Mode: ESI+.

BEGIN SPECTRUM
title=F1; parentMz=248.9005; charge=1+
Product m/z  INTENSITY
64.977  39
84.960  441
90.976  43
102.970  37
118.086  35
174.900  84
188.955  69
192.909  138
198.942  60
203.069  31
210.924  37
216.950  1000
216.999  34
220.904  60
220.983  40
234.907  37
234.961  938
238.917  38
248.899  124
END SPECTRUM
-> Reads as inorganic or metal-containing ion. RT 31 s.

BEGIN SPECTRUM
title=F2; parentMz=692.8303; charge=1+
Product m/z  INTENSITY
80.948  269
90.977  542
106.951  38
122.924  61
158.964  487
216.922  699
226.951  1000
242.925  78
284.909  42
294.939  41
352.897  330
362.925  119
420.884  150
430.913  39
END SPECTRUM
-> Reads as inorganic or metal-containing ion. RT 34 s.

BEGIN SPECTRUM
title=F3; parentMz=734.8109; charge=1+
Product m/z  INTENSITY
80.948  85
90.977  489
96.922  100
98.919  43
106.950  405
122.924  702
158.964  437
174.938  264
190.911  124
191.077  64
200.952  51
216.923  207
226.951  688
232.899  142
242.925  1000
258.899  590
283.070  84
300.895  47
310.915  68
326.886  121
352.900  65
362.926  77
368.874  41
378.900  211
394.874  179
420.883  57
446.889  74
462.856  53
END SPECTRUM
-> Probably not a sample metabolite as such: salt cluster ion, C10O10F15Na4K2+. RT 34 s.

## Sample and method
Source: Mus musculus
Acquired on: Q Exactive HF
Material: pancreatic islets
Project: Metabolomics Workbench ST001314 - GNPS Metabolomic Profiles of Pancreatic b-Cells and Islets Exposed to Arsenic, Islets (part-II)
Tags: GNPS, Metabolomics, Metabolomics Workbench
